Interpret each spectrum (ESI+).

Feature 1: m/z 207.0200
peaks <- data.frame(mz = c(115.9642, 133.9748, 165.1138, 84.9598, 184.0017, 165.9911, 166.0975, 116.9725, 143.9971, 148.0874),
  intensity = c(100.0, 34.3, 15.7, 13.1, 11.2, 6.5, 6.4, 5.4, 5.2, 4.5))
Reads as inorganic or metal-containing ion. This scan alone may not settle the call. tR 5.9 min.

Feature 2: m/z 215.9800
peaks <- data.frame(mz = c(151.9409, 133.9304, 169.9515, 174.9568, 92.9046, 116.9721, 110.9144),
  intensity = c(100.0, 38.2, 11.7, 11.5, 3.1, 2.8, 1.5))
Reads as inorganic or metal-containing ion. tR 6.0 min.

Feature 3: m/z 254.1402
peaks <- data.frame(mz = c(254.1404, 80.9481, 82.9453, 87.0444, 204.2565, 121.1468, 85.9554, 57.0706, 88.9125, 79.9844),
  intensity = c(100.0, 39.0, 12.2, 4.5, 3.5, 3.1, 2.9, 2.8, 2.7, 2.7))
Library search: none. No confident formula. tR 6.0 min.

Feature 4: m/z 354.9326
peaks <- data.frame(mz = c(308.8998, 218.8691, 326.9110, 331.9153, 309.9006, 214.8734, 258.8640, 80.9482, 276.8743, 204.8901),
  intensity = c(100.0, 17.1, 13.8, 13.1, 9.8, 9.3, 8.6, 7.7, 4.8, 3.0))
Reads as inorganic or metal-containing ion. tR 6.0 min.

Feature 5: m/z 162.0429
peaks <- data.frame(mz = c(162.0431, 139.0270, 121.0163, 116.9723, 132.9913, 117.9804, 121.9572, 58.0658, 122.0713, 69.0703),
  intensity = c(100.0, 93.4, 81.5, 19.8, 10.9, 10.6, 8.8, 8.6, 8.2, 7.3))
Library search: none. No confident formula. tR 6.0 min.

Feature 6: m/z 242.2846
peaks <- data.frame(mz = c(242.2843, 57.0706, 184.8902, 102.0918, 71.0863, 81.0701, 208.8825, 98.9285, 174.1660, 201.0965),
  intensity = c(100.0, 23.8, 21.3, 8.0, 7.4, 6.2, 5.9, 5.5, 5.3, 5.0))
Ion formula C16H36N+; adduct and structure open. tR 6.0 min.

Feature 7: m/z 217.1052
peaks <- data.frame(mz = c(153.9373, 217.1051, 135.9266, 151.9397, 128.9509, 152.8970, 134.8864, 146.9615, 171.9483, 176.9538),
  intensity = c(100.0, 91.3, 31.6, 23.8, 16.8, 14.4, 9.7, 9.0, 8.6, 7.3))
Reads as inorganic or metal-containing ion. tR 6.1 min.

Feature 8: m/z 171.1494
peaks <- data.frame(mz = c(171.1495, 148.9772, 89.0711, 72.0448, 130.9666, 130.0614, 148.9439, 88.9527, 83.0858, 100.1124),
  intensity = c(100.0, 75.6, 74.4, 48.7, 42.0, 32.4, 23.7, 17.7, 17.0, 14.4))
Tentative composition C9H19N2O+. tR 6.1 min.

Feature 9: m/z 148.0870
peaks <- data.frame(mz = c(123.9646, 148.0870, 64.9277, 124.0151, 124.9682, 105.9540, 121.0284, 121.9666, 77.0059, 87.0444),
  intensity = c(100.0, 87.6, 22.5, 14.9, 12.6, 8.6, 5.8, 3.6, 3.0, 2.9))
Tentative composition C8H10N3+. The call may need more than this one scan. Some main peaks are unassigned, so the spectrum may be mixed. tR 6.1 min.

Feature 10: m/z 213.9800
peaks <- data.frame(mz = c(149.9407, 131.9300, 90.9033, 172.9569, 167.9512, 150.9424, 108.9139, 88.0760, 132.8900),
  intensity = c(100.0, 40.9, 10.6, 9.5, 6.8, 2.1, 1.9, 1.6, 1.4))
Reads as inorganic or metal-containing ion. tR 6.1 min.

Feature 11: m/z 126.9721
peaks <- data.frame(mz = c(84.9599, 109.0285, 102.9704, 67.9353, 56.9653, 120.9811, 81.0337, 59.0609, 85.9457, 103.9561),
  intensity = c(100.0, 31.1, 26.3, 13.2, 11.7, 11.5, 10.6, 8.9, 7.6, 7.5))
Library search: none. No confident formula. tR 6.1 min.

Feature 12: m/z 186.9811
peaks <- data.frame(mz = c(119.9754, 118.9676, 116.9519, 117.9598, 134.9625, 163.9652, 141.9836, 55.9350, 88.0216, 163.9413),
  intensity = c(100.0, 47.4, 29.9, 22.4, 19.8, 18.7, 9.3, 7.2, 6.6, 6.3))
Reads as inorganic or metal-containing ion. tR 6.2 min.

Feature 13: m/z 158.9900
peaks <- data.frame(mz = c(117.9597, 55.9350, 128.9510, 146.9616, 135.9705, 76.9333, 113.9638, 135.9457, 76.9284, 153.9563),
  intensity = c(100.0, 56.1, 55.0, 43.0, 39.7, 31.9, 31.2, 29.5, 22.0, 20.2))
Reads as inorganic or metal-containing ion. tR 6.2 min.

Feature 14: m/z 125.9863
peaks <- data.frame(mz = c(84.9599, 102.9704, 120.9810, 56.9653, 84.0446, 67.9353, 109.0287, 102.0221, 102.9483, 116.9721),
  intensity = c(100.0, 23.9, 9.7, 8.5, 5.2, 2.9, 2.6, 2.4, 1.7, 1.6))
Probably not a sample metabolite as such: calcium adduct ion, CaC3H4NO2+. tR 6.2 min.

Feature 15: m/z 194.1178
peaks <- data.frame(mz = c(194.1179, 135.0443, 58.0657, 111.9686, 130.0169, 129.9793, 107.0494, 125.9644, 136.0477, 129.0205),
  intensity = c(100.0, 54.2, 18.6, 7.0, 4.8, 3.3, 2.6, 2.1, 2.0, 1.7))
C11H16NO2+; most likely C11H15NO2 as [M+H]+. No structure assigned. This scan alone may not settle the call. tR 6.2 min.
Possible structures for C11H15NO2 [M+H]+ (probability): Butyl 4-aminobenzoate, CCCCOC(=O)c1ccc(N)cc1, p=0.29; pentyl pyridine-4-carboxylate, CCCCCOC(=O)c1ccncc1, p=0.04; other, p=0.67
Fragment ions: 194.1179: C11H16NO2+ precursor; 135.0443: C8H7O2+ loss of C3H9N; 107.0494: C7H7O+ loss of C4H9NO; 58.0657: C3H8N+

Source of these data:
Instrument: Q Exactive
Run type: blank
Method: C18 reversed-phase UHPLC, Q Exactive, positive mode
Title: EMP 500 Metabolomics
